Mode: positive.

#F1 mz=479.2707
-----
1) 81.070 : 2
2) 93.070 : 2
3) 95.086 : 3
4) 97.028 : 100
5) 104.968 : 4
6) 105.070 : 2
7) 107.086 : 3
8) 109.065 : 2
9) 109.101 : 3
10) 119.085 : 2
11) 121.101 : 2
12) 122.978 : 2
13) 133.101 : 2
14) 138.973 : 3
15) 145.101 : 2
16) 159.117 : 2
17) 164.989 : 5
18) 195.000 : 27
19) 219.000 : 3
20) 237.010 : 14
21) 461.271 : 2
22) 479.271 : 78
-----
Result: Candidate ion formulas, none certain: C30H40O3P+ (86% of fragment height). Small ions: 97.028 C5H5O2+. RT = 629 s

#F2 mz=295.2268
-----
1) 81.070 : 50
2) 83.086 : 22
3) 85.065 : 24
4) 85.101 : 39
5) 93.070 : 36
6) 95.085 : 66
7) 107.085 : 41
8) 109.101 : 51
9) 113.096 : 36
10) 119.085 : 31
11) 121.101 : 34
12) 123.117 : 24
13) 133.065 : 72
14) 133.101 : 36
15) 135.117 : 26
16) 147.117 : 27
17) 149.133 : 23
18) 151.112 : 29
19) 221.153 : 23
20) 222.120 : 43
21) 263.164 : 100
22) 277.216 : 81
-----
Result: Composition C18H31O3+; not identified further. (p = 1.00). RT = 631 s.
Assigned peaks: 81.070 = C6H9+; 83.086 = C6H11+; 85.065 = C5H9O+; 85.101 = C6H13+; 93.070 = C7H9+; 95.085 = C7H11+; 107.085 = C8H11+; 109.101 = C8H13+; 113.096 = C7H13O+; 119.085 = C9H11+; 123.117 = C9H15+; 133.065 = C9H9O+; 135.117 = C10H15+; 147.117 = C11H15+; 149.133 = C11H17+; 151.112 = C10H15O+; 221.153 = C14H21O2+ (loss of C4H10O); 277.216 = C18H29O2+ (loss of H2O)

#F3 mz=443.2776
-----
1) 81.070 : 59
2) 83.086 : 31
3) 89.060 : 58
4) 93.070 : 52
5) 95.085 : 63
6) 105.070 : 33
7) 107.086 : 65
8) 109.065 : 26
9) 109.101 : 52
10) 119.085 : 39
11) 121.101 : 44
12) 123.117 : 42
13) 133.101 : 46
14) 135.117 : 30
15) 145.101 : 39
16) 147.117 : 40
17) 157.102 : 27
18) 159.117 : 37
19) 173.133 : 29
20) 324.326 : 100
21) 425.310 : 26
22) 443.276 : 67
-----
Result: Ion C25H40NaO5+, likely [M+Na]+ of C25H40O5; structure open. (p = 0.75). RT = 627 s.
Assigned peaks: 81.070 = C6H9+; 83.086 = C6H11+; 93.070 = C7H9+; 95.085 = C7H11+; 105.070 = C8H9+; 107.086 = C8H11+; 109.065 = C7H9O+; 109.101 = C8H13+; 119.085 = C9H11+; 123.117 = C9H15+; 135.117 = C10H15+; 145.101 = C11H13+; 147.117 = C11H15+; 157.102 = C12H13+; 159.117 = C12H15+; 173.133 = C13H17+; 443.276 = C25H40NaO5+ (precursor)

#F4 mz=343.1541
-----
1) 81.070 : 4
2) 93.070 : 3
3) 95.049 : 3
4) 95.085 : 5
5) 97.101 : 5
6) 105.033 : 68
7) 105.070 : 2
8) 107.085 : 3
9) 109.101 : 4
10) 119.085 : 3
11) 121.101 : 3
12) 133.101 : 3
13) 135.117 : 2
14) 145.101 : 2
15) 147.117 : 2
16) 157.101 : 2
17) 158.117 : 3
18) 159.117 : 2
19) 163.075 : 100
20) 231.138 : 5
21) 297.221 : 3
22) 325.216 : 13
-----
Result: [M+H]+ of C20H22O5; best candidate, uncertain: Di(propylene glycol) dibenzoate, CC(COCC(C)OC(=O)c1ccccc1)OC(=O)c1ccccc1. Class: Benzene and substituted derivatives. (p = 0.57). RT = 629 s.
Structure candidates for C20H22O5 [M+H]+, most likely first: Di(propylene glycol) dibenzoate, CC(COCC(C)OC(=O)c1ccccc1)OC(=O)c1ccccc1 (0.57); 2-(2-benzoyloxypropoxy)propyl benzoate, CC(COC(=O)c1ccccc1)OCC(C)OC(=O)c1ccccc1 (0.11); 3-(3-benzoyloxypropoxy)propyl benzoate, O=C(OCCCOCCCOC(=O)c1ccccc1)c1ccccc1 (0.10); 2-(1-benzoyloxypropan-2-yloxy)propyl benzoate, CC(COC(=O)c1ccccc1)OC(C)COC(=O)c1ccccc1 (0.09); other (0.13)
Assigned peaks: 81.070 = C6H9+; 95.085 = C7H11+; 97.101 = C7H13+; 105.033 = C7H5O+; 163.075 = C10H11O2+; 231.138 = C15H19O2+

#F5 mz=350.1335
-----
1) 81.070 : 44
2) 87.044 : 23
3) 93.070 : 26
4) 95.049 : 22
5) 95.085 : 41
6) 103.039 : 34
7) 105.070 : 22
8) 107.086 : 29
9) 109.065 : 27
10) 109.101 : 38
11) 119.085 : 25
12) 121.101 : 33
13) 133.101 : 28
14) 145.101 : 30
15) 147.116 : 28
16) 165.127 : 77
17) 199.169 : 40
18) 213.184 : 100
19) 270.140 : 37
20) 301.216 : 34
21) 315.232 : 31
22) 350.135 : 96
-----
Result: Small ions: 165.127 C11H17O+, 147.116 C11H15+, 145.101 C11H13+, 119.085 C9H11+, 109.101 C8H13+, 109.065 C7H9O+, 107.086 C8H11+, 105.070 C8H9+, 103.039 C4H7O3+, 95.085 C7H11+, 95.049 C6H7O+, 93.070 C7H9+, 87.044 C4H7O2+, 81.070 C6H9+. RT = 635 s

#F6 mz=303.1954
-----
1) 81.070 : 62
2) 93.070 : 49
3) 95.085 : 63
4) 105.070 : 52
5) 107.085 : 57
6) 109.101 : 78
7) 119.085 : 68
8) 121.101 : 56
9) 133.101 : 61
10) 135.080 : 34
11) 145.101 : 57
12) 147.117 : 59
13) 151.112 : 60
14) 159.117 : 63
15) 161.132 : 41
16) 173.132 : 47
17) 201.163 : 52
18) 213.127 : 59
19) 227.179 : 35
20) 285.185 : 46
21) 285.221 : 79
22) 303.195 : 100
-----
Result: Composition C19H27O3+; not identified further. (p = 1.00). RT = 619 s.
Assigned peaks: 81.070 = C6H9+; 93.070 = C7H9+; 95.085 = C7H11+; 105.070 = C8H9+; 107.085 = C8H11+; 109.101 = C8H13+; 119.085 = C9H11+; 145.101 = C11H13+; 147.117 = C11H15+; 151.112 = C10H15O+; 159.117 = C12H15+; 161.132 = C12H17+; 173.132 = C13H17+; 201.163 = C15H21+; 213.127 = C15H17O+ (loss of C4H10O2); 227.179 = C17H23+ (loss of C2H4O3); 285.185 = C19H25O2+ (loss of H2O); 303.195 = C19H27O3+ (precursor)

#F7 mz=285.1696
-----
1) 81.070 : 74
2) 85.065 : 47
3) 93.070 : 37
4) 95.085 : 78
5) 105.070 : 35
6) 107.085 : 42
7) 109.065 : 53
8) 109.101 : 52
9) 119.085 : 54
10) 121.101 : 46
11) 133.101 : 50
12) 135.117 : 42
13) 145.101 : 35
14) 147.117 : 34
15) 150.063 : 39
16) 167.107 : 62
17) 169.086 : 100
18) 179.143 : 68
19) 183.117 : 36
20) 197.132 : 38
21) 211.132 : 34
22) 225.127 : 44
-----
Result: Ion C15H25O5+, likely [M+H]+ of C15H24O5; structure open. (p = 0.90). RT = 600 s.
Assigned peaks: 81.070 = C6H9+; 85.065 = C5H9O+; 93.070 = C7H9+; 95.085 = C7H11+; 105.070 = C8H9+; 107.085 = C8H11+; 109.065 = C7H9O+; 109.101 = C8H13+; 119.085 = C9H11+; 135.117 = C10H15+; 145.101 = C11H13+; 147.117 = C11H15+; 167.107 = C10H15O2+; 169.086 = C9H13O3+; 179.143 = C12H19O+; 183.117 = C14H15+; 211.132 = C12H19O3+ (loss of C3H6O2)

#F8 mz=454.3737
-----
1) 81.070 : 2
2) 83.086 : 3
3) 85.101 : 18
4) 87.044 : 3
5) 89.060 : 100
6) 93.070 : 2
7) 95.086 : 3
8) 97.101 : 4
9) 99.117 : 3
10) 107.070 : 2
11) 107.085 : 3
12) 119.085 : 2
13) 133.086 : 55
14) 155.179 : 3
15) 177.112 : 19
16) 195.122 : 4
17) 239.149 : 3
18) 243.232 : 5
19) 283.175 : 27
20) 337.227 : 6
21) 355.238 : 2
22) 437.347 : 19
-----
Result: Tentatively CCCCCCCCCCCOCCOCCOCCOCCOCCOCCO or a related isomer (C23H48O7, [M+NH4]+). (p = 0.66). RT = 639 s.
Structure candidates for C23H48O7 [M+NH4]+, most likely first: CCCCCCCCCCCOCCOCCOCCOCCOCCOCCO (0.66); other (0.34)
Assigned peaks: 85.101 = C6H13+; 89.060 = C4H9O2+; 177.112 = C8H17O4+; 243.232 = C15H31O2+; 283.175 = C12H27O7+; 437.347 = C23H49O7+ (loss of NH3)

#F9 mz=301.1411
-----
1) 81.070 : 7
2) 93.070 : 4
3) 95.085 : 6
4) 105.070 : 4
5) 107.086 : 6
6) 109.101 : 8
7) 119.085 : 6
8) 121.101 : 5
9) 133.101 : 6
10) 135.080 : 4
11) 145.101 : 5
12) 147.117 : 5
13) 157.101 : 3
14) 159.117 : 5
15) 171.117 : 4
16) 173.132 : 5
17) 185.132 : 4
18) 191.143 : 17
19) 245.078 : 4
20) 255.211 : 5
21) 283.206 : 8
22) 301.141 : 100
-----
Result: Best ion formula, uncertain: C16H22NaO4+. (p = 0.81). RT = 634 s.
Assigned peaks: 81.070 = C6H9+; 93.070 = C7H9+; 95.085 = C7H11+; 105.070 = C8H9+; 107.086 = C8H11+; 109.101 = C8H13+; 119.085 = C9H11+; 145.101 = C11H13+; 147.117 = C11H15+; 157.101 = C12H13+; 159.117 = C12H15+; 171.117 = C13H15+; 173.132 = C13H17+; 185.132 = C14H17+; 191.143 = C13H19O+; 245.078 = C12H14NaO4+ (loss of C4H8); 301.141 = C16H22NaO4+ (precursor)

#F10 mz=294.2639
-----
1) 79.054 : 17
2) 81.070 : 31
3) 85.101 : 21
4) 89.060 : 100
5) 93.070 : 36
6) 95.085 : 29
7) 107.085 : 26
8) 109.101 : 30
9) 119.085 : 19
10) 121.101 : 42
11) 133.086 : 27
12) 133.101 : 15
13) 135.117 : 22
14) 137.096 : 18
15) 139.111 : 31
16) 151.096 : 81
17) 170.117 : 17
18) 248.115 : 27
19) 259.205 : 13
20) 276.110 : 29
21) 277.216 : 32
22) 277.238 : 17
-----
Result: Tentatively 2-[2-(2-nonoxyethoxy)ethoxy]ethanol, CCCCCCCCCOCCOCCOCCO or a related isomer (C15H32O4, [M+NH4]+). (p = 0.50). RT = 603 s.
Structure candidates for C15H32O4 [M+NH4]+, most likely first: 2-[2-(2-nonoxyethoxy)ethoxy]ethanol, CCCCCCCCCOCCOCCOCCO (0.22); 2-[2-(2-nonan-2-yloxyethoxy)ethoxy]ethanol, CCCCCCCC(C)OCCOCCOCCO (0.03); other (0.75)
Assigned peaks: 79.054 = C6H7+; 81.070 = C6H9+; 85.101 = C6H13+; 93.070 = C7H9+; 95.085 = C7H11+; 107.085 = C8H11+; 109.101 = C8H13+; 119.085 = C9H11+; 135.117 = C10H15+; 137.096 = C9H13O+; 139.111 = C9H15O+; 151.096 = C6H15O4+

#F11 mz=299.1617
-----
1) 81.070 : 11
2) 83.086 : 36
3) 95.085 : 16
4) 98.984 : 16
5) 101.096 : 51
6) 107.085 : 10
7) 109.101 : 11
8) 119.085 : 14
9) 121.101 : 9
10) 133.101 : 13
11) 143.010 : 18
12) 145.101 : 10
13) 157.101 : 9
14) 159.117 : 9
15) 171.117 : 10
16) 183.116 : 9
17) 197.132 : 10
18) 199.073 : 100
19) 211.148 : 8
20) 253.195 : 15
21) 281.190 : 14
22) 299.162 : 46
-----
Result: Likely Bis(2-butoxyethyl) hydrogen phosphate, CCCCOCCOP(=O)(O)OCCOCCCC or a close isomer (C12H27O6P, [M+H]+). Class: Organic phosphoric acids and derivatives. (p = 0.82). RT = 627 s.
Structure candidates for C12H27O6P [M+H]+, most likely first: Bis(2-butoxyethyl) hydrogen phosphate, CCCCOCCOP(=O)(O)OCCOCCCC (0.31); other (0.69)
Assigned peaks: 81.070 = C6H9+; 83.086 = C6H11+; 95.085 = C7H11+; 98.984 = H4O4P+; 101.096 = C6H13O+; 107.085 = C8H11+; 109.101 = C8H13+; 119.085 = C9H11+; 143.010 = C2H8O5P+; 145.101 = C11H13+; 157.101 = C12H13+; 159.117 = C12H15+; 199.073 = C6H16O5P+; 299.162 = C12H28O6P+ (precursor)

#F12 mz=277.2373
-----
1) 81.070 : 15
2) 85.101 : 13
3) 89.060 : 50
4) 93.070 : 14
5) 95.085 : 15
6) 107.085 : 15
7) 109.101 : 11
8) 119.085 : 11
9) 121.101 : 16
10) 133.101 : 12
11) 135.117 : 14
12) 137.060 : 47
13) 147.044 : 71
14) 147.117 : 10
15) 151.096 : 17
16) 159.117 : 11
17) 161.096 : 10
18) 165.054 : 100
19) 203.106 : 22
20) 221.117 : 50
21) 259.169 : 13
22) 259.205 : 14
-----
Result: Ion C15H33O4+, likely [M+H]+ of C15H32O4; structure open. RT = 602 s

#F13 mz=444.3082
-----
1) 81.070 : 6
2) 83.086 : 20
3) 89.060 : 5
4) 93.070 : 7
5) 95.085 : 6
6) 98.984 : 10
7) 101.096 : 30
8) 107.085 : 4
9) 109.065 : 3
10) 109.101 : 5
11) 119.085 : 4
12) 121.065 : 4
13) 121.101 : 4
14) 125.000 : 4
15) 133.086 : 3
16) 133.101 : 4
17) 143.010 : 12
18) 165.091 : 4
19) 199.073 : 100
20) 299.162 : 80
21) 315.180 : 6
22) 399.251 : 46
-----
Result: Ion C20H47NO7P+, likely [M+NH4]+ of C20H43O7P; structure open. (p = 0.82). RT = 627 s.
Structure candidates for C20H43O7P [M+NH4]+, most likely first: CCCCCCOCCOP(=O)(OCCOCCCC)OCCOCCCC (in silico) (0.10); other (0.90)
Assigned peaks: 81.070 = C6H9+; 83.086 = C6H11+; 89.060 = C4H9O2+; 93.070 = C7H9+; 95.085 = C7H11+; 98.984 = H4O4P+; 101.096 = C6H13O+; 107.085 = C8H11+; 109.101 = C8H13+; 119.085 = C9H11+; 143.010 = C2H8O5P+; 165.091 = C10H13O2+; 199.073 = C6H16O5P+; 299.162 = C12H28O6P+; 399.251 = C18H40O7P+ (loss of C2H7N)

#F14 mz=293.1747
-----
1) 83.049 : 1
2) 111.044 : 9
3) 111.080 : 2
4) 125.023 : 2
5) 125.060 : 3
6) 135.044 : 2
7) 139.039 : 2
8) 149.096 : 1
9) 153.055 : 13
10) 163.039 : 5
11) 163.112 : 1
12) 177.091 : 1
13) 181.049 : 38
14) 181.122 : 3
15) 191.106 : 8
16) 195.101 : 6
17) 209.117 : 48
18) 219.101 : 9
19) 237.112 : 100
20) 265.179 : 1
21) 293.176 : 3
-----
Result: Ion C17H25O4+, likely [M+H]+ of C17H24O4; structure open. (p = 0.84). RT = 606 s.
Assigned peaks: 111.044 = C6H7O2+; 153.055 = C8H9O3+; 163.039 = C9H7O3+; 181.049 = C9H9O4+; 191.106 = C12H15O2+; 195.101 = C11H15O3+ (loss of C6H10O); 209.117 = C12H17O3+ (loss of C5H8O); 219.101 = C13H15O3+ (loss of C4H10O); 237.112 = C13H17O4+ (loss of C4H8); 293.176 = C17H25O4+ (precursor)

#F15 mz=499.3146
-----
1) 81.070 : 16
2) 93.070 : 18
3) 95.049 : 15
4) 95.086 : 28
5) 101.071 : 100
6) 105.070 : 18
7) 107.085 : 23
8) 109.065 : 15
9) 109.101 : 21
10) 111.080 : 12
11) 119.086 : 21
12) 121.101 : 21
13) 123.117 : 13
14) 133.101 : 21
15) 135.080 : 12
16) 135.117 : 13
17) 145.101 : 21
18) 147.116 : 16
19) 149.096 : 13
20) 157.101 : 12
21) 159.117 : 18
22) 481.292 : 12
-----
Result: Candidate ion formulas, none certain: C22H48N2O8P+ (100% of fragment height). Small ions: 159.117 C12H15+, 157.101 C12H13+, 149.096 C10H13O+, 147.116 C11H15+, 145.101 C11H13+, 135.117 C10H15+, 123.117 C9H15+, 119.086 C9H11+, 111.080 C7H11O+, 109.101 C8H13+, 109.065 C7H9O+, 107.085 C8H11+, 105.070 C8H9+, 101.071 C4H9N2O+, 95.086 C7H11+, 95.049 C6H7O+, 93.070 C7H9+, 81.070 C6H9+. RT = 628 s

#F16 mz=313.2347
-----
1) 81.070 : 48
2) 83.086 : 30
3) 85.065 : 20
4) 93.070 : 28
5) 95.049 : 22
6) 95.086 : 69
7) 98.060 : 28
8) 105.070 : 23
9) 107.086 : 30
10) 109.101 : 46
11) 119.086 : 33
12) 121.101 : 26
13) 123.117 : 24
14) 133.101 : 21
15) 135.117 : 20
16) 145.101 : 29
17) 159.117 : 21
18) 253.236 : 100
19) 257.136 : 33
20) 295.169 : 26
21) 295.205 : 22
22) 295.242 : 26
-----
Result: Small ions: 109.101 C8H13+, 107.086 C8H11+, 105.070 C8H9+, 98.060 C5H8NO+, 95.086 C7H11+, 95.049 C6H7O+, 93.070 C7H9+, 85.065 C5H9O+, 83.086 C6H11+, 81.070 C6H9+. RT = 625 s

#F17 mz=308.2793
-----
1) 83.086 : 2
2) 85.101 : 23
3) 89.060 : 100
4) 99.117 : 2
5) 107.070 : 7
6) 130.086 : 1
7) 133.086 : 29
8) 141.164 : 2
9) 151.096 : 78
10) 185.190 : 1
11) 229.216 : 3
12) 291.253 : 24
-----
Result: Tentatively 2-[2-(2-decoxyethoxy)ethoxy]ethanol, CCCCCCCCCCOCCOCCOCCO or a related isomer (C16H34O4, [M+NH4]+). Class: Organooxygen compounds. (p = 0.56). RT = 623 s.
Structure candidates for C16H34O4 [M+NH4]+, most likely first: 2-[2-(2-decoxyethoxy)ethoxy]ethanol, CCCCCCCCCCOCCOCCOCCO (0.56); 2-[2-[2-(8-methylnonoxy)ethoxy]ethoxy]ethanol, CC(C)CCCCCCCOCCOCCOCCO (0.11); other (0.33)
Assigned peaks: 85.101 = C6H13+; 107.070 = C4H11O3+; 151.096 = C6H15O4+; 291.253 = C16H35O4+ (loss of NH3)

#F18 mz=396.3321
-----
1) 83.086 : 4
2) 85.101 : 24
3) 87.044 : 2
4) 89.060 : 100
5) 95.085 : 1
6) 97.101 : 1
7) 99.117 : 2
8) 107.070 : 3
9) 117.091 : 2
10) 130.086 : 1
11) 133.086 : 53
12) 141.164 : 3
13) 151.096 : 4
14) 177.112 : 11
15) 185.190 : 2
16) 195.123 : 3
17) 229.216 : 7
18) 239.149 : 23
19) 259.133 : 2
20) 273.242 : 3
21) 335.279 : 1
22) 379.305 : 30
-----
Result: Tentatively 2-[2-[2-[2-(2-decoxyethoxy)ethoxy]ethoxy]ethoxy]ethanol, CCCCCCCCCCOCCOCCOCCOCCOCCO or a related isomer (C20H42O6, [M+NH4]+). Class: Organooxygen compounds. (p = 0.51). RT = 622 s.
Structure candidates for C20H42O6 [M+NH4]+, most likely first: 2-[2-[2-[2-(2-decoxyethoxy)ethoxy]ethoxy]ethoxy]ethanol, CCCCCCCCCCOCCOCCOCCOCCOCCO (0.51); CCCCC(C)CCCCOCCOCCOCCOCCOCCO (0.06); CCCCCCC(C)CCOCCOCCOCCOCCOCCO (0.05); CC(C)CCCCCCCOCCOCCOCCOCCOCCO (0.04); CCCCCC(C)CCCOCCOCCOCCOCCOCCO (0.04); other (0.30)
Assigned peaks: 85.101 = C6H13+; 89.060 = C4H9O2+; 177.112 = C8H17O4+; 239.149 = C10H23O6+; 379.305 = C20H43O6+ (loss of NH3)

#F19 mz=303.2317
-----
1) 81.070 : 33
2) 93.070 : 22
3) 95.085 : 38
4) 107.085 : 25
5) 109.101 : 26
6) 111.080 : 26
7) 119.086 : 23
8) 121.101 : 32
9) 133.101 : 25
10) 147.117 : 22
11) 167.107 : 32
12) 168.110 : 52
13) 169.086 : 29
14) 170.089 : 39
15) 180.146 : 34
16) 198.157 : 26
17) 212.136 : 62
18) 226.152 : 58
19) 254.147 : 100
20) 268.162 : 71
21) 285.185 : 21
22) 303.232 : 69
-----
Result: Best ion formula, uncertain: C20H31O2+. (p = 0.89). RT = 597 s.
Assigned peaks: 81.070 = C6H9+; 93.070 = C7H9+; 95.085 = C7H11+; 107.085 = C8H11+; 109.101 = C8H13+; 111.080 = C7H11O+; 119.086 = C9H11+; 147.117 = C11H15+; 167.107 = C10H15O2+; 303.232 = C20H31O2+ (precursor)

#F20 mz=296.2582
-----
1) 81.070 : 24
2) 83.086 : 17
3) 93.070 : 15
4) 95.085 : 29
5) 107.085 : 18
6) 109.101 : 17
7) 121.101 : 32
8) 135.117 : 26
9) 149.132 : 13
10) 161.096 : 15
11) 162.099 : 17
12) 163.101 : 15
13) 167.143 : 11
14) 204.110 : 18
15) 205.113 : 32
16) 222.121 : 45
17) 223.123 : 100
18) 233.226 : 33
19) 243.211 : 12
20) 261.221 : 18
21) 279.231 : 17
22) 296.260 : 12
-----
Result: Composition C18H34NO2+; not identified further. A better scan would help confirm this. (p = 0.96). RT = 624 s.
Assigned peaks: 81.070 = C6H9+; 83.086 = C6H11+; 93.070 = C7H9+; 95.085 = C7H11+; 107.085 = C8H11+; 109.101 = C8H13+; 135.117 = C10H15+; 149.132 = C11H17+; 161.096 = C11H13O+; 167.143 = C11H19O+; 233.226 = C17H29+ (loss of CH5NO2); 243.211 = C18H27+ (loss of 2 H2O + NH3); 261.221 = C18H29O+ (loss of H2O + NH3); 279.231 = C18H31O2+ (loss of NH3); 296.260 = C18H34NO2+ (precursor)

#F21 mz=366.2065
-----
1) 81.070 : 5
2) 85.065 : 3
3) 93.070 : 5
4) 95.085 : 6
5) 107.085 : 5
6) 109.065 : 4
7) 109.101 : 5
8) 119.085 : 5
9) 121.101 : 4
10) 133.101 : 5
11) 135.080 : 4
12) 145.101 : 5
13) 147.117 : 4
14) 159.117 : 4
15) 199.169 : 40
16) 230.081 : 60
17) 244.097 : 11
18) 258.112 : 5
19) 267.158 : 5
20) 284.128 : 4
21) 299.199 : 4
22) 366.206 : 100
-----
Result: Ion C23H28NO3+, likely [M+H]+ of C23H27NO3; structure open. (p = 0.84). RT = 606 s.
Assigned peaks: 81.070 = C6H9+; 85.065 = C5H9O+; 93.070 = C7H9+; 95.085 = C7H11+; 107.085 = C8H11+; 109.065 = C7H9O+; 109.101 = C8H13+; 119.085 = C9H11+; 145.101 = C11H13+; 147.117 = C11H15+; 159.117 = C12H15+; 230.081 = C13H12NO3+; 244.097 = C14H14NO3+; 258.112 = C15H16NO3+; 284.128 = C17H18NO3+ (loss of C6H10); 366.206 = C23H28NO3+ (precursor)

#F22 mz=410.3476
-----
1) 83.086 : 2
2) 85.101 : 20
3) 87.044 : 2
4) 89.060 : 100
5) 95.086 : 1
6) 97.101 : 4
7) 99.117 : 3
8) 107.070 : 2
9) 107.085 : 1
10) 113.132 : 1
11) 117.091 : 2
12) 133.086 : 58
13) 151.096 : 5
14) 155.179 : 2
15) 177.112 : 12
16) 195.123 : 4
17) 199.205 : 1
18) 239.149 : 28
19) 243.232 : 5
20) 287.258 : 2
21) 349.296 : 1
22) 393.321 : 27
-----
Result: Tentatively 2-[2-[2-[2-(2-undecoxyethoxy)ethoxy]ethoxy]ethoxy]ethanol, CCCCCCCCCCCOCCOCCOCCOCCOCCO or a related isomer (C21H44O6, [M+NH4]+). (p = 0.66). RT = 639 s.
Structure candidates for C21H44O6 [M+NH4]+, most likely first: 2-[2-[2-[2-(2-undecoxyethoxy)ethoxy]ethoxy]ethoxy]ethanol, CCCCCCCCCCCOCCOCCOCCOCCOCCO (0.66); CC(C)CCCCCCCCOCCOCCOCCOCCOCCO (0.05); other (0.29)
Assigned peaks: 85.101 = C6H13+; 151.096 = C6H15O4+; 239.149 = C10H23O6+; 393.321 = C21H45O6+ (loss of NH3)

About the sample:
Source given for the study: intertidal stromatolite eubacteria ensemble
Acquired on: Q Exactive
Study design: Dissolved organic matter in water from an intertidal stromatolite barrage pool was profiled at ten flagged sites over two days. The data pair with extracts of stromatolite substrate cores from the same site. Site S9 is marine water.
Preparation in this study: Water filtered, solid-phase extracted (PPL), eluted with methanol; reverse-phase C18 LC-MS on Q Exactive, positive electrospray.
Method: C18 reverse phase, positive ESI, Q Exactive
Setting: stromatolite barrage pool
Extract: methanol (100%)
Material: pool water (dissolved organic matter)
Site: S5
Data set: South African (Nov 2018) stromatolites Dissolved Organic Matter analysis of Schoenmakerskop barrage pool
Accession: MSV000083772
